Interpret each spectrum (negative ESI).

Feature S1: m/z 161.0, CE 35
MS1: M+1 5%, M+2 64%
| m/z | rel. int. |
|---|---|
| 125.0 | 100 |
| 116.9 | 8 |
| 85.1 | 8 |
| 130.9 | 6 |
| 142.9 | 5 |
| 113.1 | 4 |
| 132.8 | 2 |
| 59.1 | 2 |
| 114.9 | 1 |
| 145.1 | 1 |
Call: The ion is C6H3Cl2O-. May be an in-source fragment. It comes off at 32.6 min.

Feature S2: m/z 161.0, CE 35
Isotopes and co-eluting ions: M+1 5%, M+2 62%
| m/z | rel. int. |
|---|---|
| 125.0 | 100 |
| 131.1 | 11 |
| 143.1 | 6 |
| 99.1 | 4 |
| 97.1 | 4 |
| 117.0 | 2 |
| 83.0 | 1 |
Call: The ion is C6H3Cl2O-. May be an in-source fragment. It comes off at 32.6 min.

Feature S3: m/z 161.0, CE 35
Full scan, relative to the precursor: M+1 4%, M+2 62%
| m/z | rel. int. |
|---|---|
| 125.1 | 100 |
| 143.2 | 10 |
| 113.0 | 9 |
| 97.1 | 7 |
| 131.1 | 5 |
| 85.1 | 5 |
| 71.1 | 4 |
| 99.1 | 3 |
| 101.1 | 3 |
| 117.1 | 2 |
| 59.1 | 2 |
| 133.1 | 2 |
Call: The ion is C6H3Cl2O-. May be an in-source fragment. It comes off at 32.6 min.

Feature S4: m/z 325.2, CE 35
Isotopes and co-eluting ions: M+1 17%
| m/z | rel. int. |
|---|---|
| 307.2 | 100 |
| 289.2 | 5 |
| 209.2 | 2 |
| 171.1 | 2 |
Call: Best ion formula, uncertain: C18H29O5-. It comes off at 32.8 min.

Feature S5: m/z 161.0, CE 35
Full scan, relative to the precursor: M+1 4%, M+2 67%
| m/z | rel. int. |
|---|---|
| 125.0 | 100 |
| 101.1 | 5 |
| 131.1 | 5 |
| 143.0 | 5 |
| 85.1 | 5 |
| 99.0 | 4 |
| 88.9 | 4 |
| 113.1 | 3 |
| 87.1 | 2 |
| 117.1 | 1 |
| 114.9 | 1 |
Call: Best ion formula, uncertain: C6H3Cl2O-. A better scan would help confirm this. It comes off at 32.9 min.

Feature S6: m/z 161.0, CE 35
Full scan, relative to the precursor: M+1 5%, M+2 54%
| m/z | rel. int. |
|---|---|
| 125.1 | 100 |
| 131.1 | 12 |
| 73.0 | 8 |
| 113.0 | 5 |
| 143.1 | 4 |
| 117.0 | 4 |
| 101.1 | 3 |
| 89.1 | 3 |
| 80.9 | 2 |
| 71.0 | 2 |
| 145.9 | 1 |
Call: Best ion formula, uncertain: C6H3Cl2O-. A better scan would help confirm this. It comes off at 32.9 min.

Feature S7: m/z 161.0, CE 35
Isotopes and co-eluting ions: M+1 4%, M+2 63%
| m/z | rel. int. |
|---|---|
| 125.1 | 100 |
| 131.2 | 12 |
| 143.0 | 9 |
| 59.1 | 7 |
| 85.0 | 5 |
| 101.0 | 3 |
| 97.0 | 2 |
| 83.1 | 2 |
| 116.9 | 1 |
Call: Best ion formula, uncertain: C6H3Cl2O-. A better scan would help confirm this. It comes off at 32.9 min.

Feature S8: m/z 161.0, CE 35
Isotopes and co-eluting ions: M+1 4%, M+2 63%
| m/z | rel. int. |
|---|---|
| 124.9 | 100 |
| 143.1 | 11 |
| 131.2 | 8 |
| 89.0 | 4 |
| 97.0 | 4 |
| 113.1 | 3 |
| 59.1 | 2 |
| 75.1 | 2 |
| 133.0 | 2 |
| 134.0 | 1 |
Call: Best ion formula, uncertain: C6H3Cl2O-. A better scan would help confirm this. It comes off at 32.9 min.

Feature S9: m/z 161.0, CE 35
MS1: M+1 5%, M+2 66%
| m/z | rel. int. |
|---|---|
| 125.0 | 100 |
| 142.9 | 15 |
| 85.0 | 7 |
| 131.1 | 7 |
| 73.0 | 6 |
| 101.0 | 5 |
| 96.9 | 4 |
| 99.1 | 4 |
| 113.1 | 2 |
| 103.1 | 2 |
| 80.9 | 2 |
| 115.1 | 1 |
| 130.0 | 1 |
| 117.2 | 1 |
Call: Best ion formula, uncertain: C6H3Cl2O-. A better scan would help confirm this. It comes off at 33.0 min.

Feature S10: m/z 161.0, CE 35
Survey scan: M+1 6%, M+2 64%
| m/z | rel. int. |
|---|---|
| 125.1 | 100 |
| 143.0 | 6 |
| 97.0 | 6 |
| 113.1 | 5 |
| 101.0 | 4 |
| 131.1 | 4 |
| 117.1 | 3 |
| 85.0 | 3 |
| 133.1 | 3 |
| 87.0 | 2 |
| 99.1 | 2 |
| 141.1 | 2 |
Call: Best ion formula, uncertain: C6H3Cl2O-. A better scan would help confirm this. It comes off at 33.0 min.

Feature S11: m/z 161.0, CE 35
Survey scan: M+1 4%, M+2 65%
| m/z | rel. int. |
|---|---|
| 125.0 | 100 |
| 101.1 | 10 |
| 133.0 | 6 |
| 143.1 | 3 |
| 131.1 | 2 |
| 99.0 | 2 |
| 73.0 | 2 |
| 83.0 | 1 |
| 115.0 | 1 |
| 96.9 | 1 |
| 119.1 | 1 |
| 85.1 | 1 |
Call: Best ion formula, uncertain: C6H3Cl2O-. A better scan would help confirm this. It comes off at 33.1 min.

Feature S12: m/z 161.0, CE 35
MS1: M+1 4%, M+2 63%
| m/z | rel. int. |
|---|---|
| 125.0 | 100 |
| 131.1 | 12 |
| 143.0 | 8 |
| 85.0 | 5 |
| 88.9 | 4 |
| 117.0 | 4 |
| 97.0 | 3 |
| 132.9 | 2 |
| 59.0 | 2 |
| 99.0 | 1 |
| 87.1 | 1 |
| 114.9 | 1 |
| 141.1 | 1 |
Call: Best ion formula, uncertain: C6H3Cl2O-. A better scan would help confirm this. It comes off at 33.1 min.

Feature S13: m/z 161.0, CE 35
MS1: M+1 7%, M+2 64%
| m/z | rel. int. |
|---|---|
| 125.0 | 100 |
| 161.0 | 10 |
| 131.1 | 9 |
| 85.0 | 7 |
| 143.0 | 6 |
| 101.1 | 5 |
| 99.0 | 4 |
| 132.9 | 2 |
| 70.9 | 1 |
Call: Best ion formula, uncertain: C6H3Cl2O-. May be an in-source fragment. It comes off at 33.1 min.

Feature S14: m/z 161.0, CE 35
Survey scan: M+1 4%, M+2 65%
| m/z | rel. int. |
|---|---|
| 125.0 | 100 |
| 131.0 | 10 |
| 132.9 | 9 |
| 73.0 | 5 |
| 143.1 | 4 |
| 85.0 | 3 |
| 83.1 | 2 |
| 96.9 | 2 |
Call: Best ion formula, uncertain: C6H3Cl2O-. A better scan would help confirm this. It comes off at 33.2 min.

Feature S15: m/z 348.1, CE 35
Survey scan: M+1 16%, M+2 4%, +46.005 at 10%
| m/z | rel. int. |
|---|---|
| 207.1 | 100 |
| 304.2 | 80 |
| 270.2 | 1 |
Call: [M-H]- of C16H19N3O4S; a weak lead is Ampicillin, CC1(C)SC2C(NC(=O)C(N)c3ccccc3)C(=O)N2C1C(=O)O or something close to it. A better scan would help confirm this. It comes off at 33.2 min.
Candidates for C16H19N3O4S [M-H]-, with the chance of each: Ampicillin, CC1(C)SC2C(NC(=O)C(N)c3ccccc3)C(=O)N2C1C(=O)O, p=0.56; CC1(C)SC2CN(NC(=O)Cc3ccccc3)C(=O)N2C1C(=O)O, p=0.06; Penicillin T, CC1(C)SC2C(NC(=O)Cc3ccc(N)cc3)C(=O)N2C1C(=O)O, p=0.06; cephradine, CC1=C(C(=O)O)N2C(=O)C(NC(=O)C(N)C3=CCC=CC3)C2SC1, p=0.04; other, p=0.28

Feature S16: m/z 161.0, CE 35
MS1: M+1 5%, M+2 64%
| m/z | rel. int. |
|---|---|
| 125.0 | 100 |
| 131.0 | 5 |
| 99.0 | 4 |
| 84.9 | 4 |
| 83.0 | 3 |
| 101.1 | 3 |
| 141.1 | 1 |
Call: Best ion formula, uncertain: C6H3Cl2O-. A better scan would help confirm this. It comes off at 33.2 min.

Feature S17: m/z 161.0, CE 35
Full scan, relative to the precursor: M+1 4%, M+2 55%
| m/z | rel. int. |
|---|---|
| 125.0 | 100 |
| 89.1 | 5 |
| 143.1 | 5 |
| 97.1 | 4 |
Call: Best ion formula, uncertain: C6H3Cl2O-. A better scan would help confirm this. It comes off at 33.2 min.

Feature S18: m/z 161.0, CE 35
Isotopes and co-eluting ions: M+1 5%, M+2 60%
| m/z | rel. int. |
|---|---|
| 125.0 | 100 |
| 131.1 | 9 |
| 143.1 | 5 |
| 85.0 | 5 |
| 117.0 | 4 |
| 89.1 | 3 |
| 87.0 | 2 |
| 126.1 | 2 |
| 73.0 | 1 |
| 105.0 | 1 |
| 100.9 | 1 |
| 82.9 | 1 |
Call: Best ion formula, uncertain: C6H3Cl2O-. A better scan would help confirm this. It comes off at 33.3 min.

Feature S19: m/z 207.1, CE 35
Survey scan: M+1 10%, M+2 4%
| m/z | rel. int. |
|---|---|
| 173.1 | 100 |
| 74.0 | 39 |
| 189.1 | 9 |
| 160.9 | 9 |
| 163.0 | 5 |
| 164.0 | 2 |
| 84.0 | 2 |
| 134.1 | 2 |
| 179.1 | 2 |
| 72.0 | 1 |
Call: Best ion formula, uncertain: C10H11N2OS-. May be an in-source fragment. It comes off at 33.3 min.

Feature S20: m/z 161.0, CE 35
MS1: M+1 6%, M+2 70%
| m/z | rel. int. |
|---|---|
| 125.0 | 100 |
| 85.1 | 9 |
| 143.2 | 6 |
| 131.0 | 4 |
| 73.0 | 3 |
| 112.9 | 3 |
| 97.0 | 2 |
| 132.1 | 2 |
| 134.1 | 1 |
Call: Best ion formula, uncertain: C6H3Cl2O-. A better scan would help confirm this. It comes off at 33.3 min.

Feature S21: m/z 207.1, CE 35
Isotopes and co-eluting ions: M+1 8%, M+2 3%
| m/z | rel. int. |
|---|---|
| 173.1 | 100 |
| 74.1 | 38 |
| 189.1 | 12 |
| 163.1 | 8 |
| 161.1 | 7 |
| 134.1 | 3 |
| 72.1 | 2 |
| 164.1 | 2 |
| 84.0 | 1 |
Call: Best ion formula, uncertain: C10H11N2OS-. May be an in-source fragment. It comes off at 33.3 min.

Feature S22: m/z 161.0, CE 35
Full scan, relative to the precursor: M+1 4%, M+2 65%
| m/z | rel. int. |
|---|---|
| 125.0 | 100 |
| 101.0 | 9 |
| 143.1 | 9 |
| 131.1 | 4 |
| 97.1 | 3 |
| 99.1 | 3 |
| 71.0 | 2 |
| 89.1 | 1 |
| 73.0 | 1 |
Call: Best ion formula, uncertain: C6H3Cl2O-. A better scan would help confirm this. It comes off at 33.3 min.

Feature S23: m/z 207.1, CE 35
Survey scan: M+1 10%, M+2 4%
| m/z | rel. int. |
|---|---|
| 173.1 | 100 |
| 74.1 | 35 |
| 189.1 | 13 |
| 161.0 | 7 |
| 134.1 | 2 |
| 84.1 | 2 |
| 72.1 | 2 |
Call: Best ion formula, uncertain: C10H11N2OS-. May be an in-source fragment. It comes off at 33.3 min.

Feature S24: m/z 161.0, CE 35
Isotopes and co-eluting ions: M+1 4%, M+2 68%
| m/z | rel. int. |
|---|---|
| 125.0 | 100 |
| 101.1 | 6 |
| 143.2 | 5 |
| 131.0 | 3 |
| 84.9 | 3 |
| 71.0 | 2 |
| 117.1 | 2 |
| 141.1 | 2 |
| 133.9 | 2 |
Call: Best ion formula, uncertain: C6H3Cl2O-. A better scan would help confirm this. It comes off at 33.4 min.

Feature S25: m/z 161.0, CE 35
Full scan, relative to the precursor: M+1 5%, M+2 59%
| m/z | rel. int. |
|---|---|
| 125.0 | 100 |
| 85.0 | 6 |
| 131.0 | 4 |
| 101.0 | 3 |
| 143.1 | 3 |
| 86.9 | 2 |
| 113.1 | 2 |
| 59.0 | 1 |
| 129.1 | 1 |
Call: Best ion formula, uncertain: C6H3Cl2O-. A better scan would help confirm this. It comes off at 33.4 min.

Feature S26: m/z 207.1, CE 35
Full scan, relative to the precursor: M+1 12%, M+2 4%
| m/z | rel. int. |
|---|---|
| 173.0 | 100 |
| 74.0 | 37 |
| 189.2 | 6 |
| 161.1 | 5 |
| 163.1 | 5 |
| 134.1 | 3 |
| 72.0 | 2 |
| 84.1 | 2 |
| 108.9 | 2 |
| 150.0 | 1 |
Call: Best ion formula, uncertain: C10H11N2OS-. May be an in-source fragment. It comes off at 33.4 min.

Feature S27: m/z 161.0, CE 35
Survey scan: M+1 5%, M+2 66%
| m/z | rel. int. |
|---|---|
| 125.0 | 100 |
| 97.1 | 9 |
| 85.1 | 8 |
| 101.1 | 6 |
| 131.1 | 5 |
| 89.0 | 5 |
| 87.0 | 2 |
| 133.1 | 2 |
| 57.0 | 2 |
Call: Best ion formula, uncertain: C6H3Cl2O-. A better scan would help confirm this. It comes off at 33.4 min.

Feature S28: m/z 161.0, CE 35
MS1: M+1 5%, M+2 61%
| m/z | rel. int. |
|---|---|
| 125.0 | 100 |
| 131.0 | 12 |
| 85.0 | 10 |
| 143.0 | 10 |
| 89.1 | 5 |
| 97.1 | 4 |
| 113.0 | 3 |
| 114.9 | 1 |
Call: Best ion formula, uncertain: C6H3Cl2O-. A better scan would help confirm this. It comes off at 33.4 min.

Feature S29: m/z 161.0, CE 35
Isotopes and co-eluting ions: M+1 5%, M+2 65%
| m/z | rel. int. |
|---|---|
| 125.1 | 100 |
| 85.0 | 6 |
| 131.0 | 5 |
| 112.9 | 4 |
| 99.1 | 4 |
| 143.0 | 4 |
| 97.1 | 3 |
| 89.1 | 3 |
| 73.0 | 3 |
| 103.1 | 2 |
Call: Best ion formula, uncertain: C6H3Cl2O-. A better scan would help confirm this. It comes off at 33.5 min.

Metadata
Listed for the study as a whole: Jatropha curcas, blank sample
Instrument: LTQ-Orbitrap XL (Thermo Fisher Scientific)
This injection: dev stage: stage 1 (female flower-buds); organism: Jatropha curcas; isolate: KDRI2022_SE15_JC0001; tissue: fruit
Title: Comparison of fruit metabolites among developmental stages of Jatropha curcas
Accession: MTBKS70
